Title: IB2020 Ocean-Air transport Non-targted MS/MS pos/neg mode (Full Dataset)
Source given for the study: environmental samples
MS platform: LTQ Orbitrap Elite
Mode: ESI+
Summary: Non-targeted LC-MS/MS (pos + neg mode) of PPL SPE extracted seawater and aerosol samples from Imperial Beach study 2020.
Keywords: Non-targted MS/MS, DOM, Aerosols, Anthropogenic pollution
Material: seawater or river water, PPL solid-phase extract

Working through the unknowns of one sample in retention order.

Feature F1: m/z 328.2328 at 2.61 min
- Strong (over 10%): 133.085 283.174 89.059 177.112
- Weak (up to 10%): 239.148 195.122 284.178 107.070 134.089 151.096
[M+NH4]+ of C14H30O7; best candidate, uncertain: CCOCCOCCOCCOCCOCCOCCO. Class: Organooxygen compounds.
Peak assignments: 89.059 = C4H9O2+; 107.070 = C4H11O3+; 133.085 = C6H13O3+ (C8H21NO4 lost); 151.096 = C6H15O4+ (C8H19NO3 lost); 177.112 = C8H17O4+ (C6H17NO3 lost); 195.122 = C8H19O5+ (C6H15NO2 lost); 239.148 = C10H23O6+ (C4H11NO lost); 283.174 = C12H27O7+ (C2H7N lost)
Candidates for C14H30O7 [M+NH4]+, with the chance of each: CCOCCOCCOCCOCCOCCOCCO, p=0.62; something else, p=0.38

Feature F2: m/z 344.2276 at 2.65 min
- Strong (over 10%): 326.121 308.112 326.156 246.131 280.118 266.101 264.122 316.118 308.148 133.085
Ion formula probably C14H34NO8+. This scan alone may not settle the call.

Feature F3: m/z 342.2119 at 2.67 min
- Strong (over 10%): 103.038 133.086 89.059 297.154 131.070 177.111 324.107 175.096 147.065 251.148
Tentatively CCOC(=O)COCCOCCOCCOCCOCCO or a related isomer (C14H28O8, [M+NH4]+).
Peak assignments: 89.059 = C4H9O2+; 103.038 = C4H7O3+; 131.070 = C6H11O3+; 133.086 = C6H13O3+; 147.065 = C6H11O4+ (C8H21NO4 lost); 175.096 = C8H15O4+ (C6H17NO4 lost); 177.111 = C8H17O4+ (C6H15NO4 lost); 251.148 = C11H23O6+ (C3H9NO2 lost); 297.154 = C12H25O8+ (C2H7N lost)
Candidates for C14H28O8 [M+NH4]+, with the chance of each: CCOC(=O)COCCOCCOCCOCCOCCO, p=0.42; something else, p=0.58

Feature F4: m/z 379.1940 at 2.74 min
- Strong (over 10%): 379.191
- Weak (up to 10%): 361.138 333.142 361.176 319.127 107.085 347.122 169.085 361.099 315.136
Composition C15H32NaO9+; not identified further. Another ion of the same compound would help confirm this.

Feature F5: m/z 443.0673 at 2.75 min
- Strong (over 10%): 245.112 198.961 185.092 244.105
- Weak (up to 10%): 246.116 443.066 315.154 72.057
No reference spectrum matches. Candidate ion formulas, none certain: C18H20ClN2O7S+ (score 0.47, explains 87%).

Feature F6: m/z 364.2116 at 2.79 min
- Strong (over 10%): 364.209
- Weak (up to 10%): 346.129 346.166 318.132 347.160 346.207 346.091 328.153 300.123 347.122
Composition C20H30NO5+; not identified further. This scan alone may not settle the call.

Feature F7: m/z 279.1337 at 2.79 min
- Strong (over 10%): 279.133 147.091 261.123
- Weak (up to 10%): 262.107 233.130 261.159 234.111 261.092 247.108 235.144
Likely alpha-ribazole, Cc1cc2ncn(C3OC(CO)C(O)C3O)c2cc1C (C14H18N2O4, [M+H]+).
Peak assignments: 147.091 = C9H11N2+ (*n1cnc2cc(C)c(C)cc21); 234.111 = C13H16NO3+ (CH3NO lost); 235.144 = C13H19N2O2+ (CO2 lost); 262.107 = C14H16NO4+ (NH3 lost); 279.133 = precursor
Candidates for C14H18N2O4 [M+H]+, with the chance of each: alpha-ribazole, Cc1cc2ncn(C3OC(CO)C(O)C3O)c2cc1C, p=0.79; something else, p=0.21

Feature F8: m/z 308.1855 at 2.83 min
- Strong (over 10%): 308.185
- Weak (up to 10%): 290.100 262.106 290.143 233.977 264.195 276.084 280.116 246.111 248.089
Reads as metal adduct ion. This scan alone may not settle the call.

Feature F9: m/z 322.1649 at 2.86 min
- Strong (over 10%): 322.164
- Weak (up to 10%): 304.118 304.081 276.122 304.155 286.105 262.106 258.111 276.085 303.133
Ion formula probably C17H24NO5+. Another ion of the same compound would help confirm this.

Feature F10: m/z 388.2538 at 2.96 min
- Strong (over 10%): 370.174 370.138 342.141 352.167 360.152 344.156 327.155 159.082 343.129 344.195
Ion formula probably C16H38NO9+. This scan alone may not settle the call.

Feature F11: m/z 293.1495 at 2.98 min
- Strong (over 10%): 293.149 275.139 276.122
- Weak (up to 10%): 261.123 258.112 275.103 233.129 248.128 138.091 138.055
Composition C15H21N2O4+; not identified further.
Peak assignments: 138.055 = C7H8NO2+ (C8H13NO2 lost); 138.091 = C8H12NO+ (C7H9NO3 lost); 258.112 = C15H16NO3+ (H2O + NH3 lost); 261.123 = C14H17N2O3+ (CH4O lost); 276.122 = C15H18NO4+ (NH3 lost); 293.149 = precursor

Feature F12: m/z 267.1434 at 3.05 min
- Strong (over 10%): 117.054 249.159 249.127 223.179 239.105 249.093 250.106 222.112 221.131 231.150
Likely formula C11H22O7 ([M+H]+, ion C11H23O7+).

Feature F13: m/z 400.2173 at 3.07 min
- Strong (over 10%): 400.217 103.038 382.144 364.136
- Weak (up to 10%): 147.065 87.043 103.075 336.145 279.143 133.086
Likely formula C16H30O10 ([M+NH4]+, ion C16H34NO10+).
Peak assignments: 87.043 = C4H7O2+; 103.038 = C4H7O3+; 103.075 = C5H11O2+; 133.086 = C6H13O3+; 147.065 = C6H11O4+; 279.143 = C12H23O7+ (C4H11NO3 lost); 400.217 = precursor

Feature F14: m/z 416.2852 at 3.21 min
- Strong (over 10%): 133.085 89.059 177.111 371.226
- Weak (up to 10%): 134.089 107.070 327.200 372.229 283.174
Likely formula C18H38O9 ([M+NH4]+, ion C18H42NO9+).
Peak assignments: 89.059 = C4H9O2+; 107.070 = C4H11O3+; 133.085 = C6H13O3+; 177.111 = C8H17O4+; 283.174 = C12H27O7+ (C6H15NO2 lost); 327.200 = C14H31O8+ (C4H11NO lost); 371.226 = C16H35O9+ (C2H7N lost)
Candidates for C18H38O9 [M+NH4]+, with the chance of each: 3,6,9,12,15,18,21,24-octaoxahexacosan-1-ol, CCOCCOCCOCCOCCOCCOCCOCCOCCO, p=0.41; something else, p=0.59

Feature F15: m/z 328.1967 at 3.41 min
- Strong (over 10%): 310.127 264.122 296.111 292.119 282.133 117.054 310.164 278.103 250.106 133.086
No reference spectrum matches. No confident formula. By mass alone: 133.086 C6H13O3+, 117.054 C5H9O3+.

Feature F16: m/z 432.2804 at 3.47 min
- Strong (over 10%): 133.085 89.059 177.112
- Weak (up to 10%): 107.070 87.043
Likely Nonaethylene glycol, OCCOCCOCCOCCOCCOCCOCCOCCOCCO (C18H38O10, [M+NH4]+).
Peak assignments: 87.043 = C4H7O2+; 89.059 = C4H9O2+ (*CCOCCO); 107.070 = C4H11O3+ (*OCCOCCO); 133.085 = C6H13O3+ (*CCOCCOCCO); 177.112 = C8H17O4+ (*CCOCCOCCOCCO)
Candidates for C18H38O10 [M+NH4]+, with the chance of each: Nonaethylene glycol, OCCOCCOCCOCCOCCOCCOCCOCCOCCO, p=0.88; something else, p=0.12

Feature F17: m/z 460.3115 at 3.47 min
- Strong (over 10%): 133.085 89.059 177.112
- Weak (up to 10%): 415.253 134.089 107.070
[M+NH4]+ of C20H42O10; best candidate, uncertain: PEG-10EO, CCOCCOCCOCCOCCOCCOCCOCCOCCOCCO.
Peak assignments: 89.059 = C4H9O2+; 107.070 = C4H11O3+; 133.085 = C6H13O3+; 177.112 = C8H17O4+; 415.253 = C18H39O10+ (C2H7N lost)
Candidates for C20H42O10 [M+NH4]+, with the chance of each: PEG-10EO, CCOCCOCCOCCOCCOCCOCCOCCOCCOCCO, p=0.55; something else, p=0.45

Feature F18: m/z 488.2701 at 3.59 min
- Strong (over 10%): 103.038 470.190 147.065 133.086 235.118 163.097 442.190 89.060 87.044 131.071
Likely formula C20H38O12 ([M+NH4]+, ion C20H42NO12+). This scan alone may not settle the call.
Peak assignments: 87.044 = C4H7O2+; 89.060 = C4H9O2+; 103.038 = C4H7O3+; 131.071 = C6H11O3+; 133.086 = C6H13O3+; 147.065 = C6H11O4+; 163.097 = C7H15O4+
Candidates for C20H38O12 [M+NH4]+, with the chance of each: COC(=O)CCOCCOCCOCCOCCOCCOCCOCCOCC(=O)O, p=0.22; CC(=O)OCCOCCOCCOCCOCCOCCOCCOCCOCC(=O)O, p=0.15; O=CCOCCOCCOCCOCCOCCOCCOCCOCCOCC(=O)O (in silico), p=0.03; something else, p=0.60

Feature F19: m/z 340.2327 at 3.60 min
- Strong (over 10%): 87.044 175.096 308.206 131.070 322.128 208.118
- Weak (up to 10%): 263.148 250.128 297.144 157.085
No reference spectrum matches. Candidate ion formulas, none certain: C15H34NO7+ (score 0.48, explains 62%). Precursor loses CH4O to 308.206. By mass alone: 131.070 C6H11O3+, 87.044 C4H7O2+.

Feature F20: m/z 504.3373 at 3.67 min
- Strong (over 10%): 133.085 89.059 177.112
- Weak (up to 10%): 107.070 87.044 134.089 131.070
[M+NH4]+ of C22H46O11; best candidate, uncertain: CCOCCOCCOCCOCCOCCOCCOCCOCCOCCOCCO. Class: Organooxygen compounds.
Peak assignments: 87.044 = C4H7O2+; 89.059 = C4H9O2+; 107.070 = C4H11O3+; 131.070 = C6H11O3+; 133.085 = C6H13O3+; 177.112 = C8H17O4+
Candidates for C22H46O11 [M+NH4]+, with the chance of each: CCOCCOCCOCCOCCOCCOCCOCCOCCOCCOCCO, p=0.64; OCCOCCOCCOCCOCCCCOCCOCCOCCOCCOCCO, p=0.03; something else, p=0.33

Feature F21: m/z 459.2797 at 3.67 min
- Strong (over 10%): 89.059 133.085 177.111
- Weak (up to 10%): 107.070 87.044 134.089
Likely decaethylene glycol, OCCOCCOCCOCCOCCOCCOCCOCCOCCOCCO (C20H42O11, [M+H]+). Class: Organooxygen compounds.
Peak assignments: 87.044 = C4H7O2+; 89.059 = C4H9O2+ (*CCOCCO); 107.070 = C4H11O3+ (*OCCOCCO); 133.085 = C6H13O3+ (*CCOCCOCCO); 177.111 = C8H17O4+ (*CCOCCOCCOCCO)
Candidates for C20H42O11 [M+H]+, with the chance of each: decaethylene glycol, OCCOCCOCCOCCOCCOCCOCCOCCOCCOCCO, p=0.72; something else, p=0.28

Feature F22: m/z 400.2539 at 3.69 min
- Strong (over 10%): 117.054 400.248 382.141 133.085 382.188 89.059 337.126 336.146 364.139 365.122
Likely formula C17H34O9 ([M+NH4]+, ion C17H38NO9+).

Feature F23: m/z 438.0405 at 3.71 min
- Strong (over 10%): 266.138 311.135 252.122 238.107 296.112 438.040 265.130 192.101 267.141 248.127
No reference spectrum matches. No confident formula.

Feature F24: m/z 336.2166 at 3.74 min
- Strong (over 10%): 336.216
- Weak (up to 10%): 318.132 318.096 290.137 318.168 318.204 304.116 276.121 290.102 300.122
Likely calcium adduct ion: CaC13H34N3O4+.

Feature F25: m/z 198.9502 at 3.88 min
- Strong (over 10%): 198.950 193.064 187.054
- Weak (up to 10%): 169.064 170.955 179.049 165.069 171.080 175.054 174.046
Composition C6H4BrN2O+; not identified further. Another ion of the same compound would help confirm this.

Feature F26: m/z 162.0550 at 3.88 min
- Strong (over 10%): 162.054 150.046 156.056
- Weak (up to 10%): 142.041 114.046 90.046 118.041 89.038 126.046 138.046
Composition C9H8NO2+; not identified further.

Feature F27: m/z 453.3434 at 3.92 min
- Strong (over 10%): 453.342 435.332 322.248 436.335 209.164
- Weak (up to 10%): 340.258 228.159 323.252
[M+H]+ of C24H44N4O4; best candidate, uncertain: O=C1CCCCCNC(=O)CCCCCNC(=O)CCCCCNC(=O)CCCCCN1.
Peak assignments: 209.164 = C12H21N2O+; 228.159 = C12H22NO3+; 322.248 = C18H32N3O2+ (C6H13NO2 lost); 340.258 = C18H34N3O3+ (C6H11NO lost); 435.332 = C24H43N4O3+ (H2O lost); 453.342 = precursor
Candidates for C24H44N4O4 [M+H]+, with the chance of each: O=C1CCCCCNC(=O)CCCCCNC(=O)CCCCCNC(=O)CCCCCN1, p=0.65; something else, p=0.35

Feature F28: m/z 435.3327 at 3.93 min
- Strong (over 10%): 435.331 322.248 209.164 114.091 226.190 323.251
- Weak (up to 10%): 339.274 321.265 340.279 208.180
Ion formula probably C24H43N4O3+.
Peak assignments: 114.091 = C6H12NO+; 208.180 = C12H22N3+; 209.164 = C12H21N2O+; 226.190 = C12H24N3O+; 322.248 = C18H32N3O2+ (C6H11NO lost); 339.274 = C18H35N4O2+ (C6H8O lost); 435.331 = precursor

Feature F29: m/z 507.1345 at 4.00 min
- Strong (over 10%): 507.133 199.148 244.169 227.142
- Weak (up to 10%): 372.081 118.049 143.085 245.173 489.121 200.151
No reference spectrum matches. No confident formula. Precursor loses H2O to 489.121. By mass alone: 143.085 C11H11+, 118.049 C4H8NO3+.

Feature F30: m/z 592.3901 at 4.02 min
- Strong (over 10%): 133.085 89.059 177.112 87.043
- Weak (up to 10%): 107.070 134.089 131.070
Likely formula C26H54O13 ([M+NH4]+, ion C26H58NO13+).
Peak assignments: 87.043 = C4H7O2+; 89.059 = C4H9O2+; 107.070 = C4H11O3+; 131.070 = C6H11O3+; 133.085 = C6H13O3+; 177.112 = C8H17O4+
Candidates for C26H54O13 [M+NH4]+, with the chance of each: CCOCCOCCOCCOCCOCCOCCOCCOCCOCCOCCOCCOCCO, p=0.43; OCCOCCOCCOCCOCCOCCCCOCCOCCOCCOCCOCCOCCO, p=0.05; something else, p=0.52

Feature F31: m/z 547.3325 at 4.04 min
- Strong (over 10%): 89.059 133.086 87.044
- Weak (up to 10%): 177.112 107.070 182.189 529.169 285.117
Likely dodecaethylene glycol, OCCOCCOCCOCCOCCOCCOCCOCCOCCOCCOCCOCCO (C24H50O13, [M+H]+). Class: Organooxygen compounds.
Peak assignments: 87.044 = C4H7O2+; 89.059 = C4H9O2+ (*CCOCCO); 107.070 = C4H11O3+ (*OCCOCCO); 133.086 = C6H13O3+ (*CCOCCOCCO); 177.112 = C8H17O4+ (*CCOCCOCCOCCO); 285.117 = C10H21O9+
Candidates for C24H50O13 [M+H]+, with the chance of each: dodecaethylene glycol, OCCOCCOCCOCCOCCOCCOCCOCCOCCOCCOCCOCCO, p=0.83; something else, p=0.17

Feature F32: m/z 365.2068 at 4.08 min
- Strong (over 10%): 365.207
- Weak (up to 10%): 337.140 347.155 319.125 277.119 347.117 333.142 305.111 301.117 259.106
Ion formula probably C19H29N2O5+. Another ion of the same compound would help confirm this.

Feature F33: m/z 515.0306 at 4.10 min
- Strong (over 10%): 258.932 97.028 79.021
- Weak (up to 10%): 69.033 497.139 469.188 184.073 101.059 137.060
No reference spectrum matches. No confident formula. By mass alone: 97.028 C5H5O2+, 69.033 C4H5O+.

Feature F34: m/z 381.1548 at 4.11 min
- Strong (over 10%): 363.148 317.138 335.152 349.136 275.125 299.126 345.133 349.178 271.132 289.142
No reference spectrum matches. No confident formula. Precursor loses 2 H2O to 345.133, CH2O2 + H2O to 317.138.
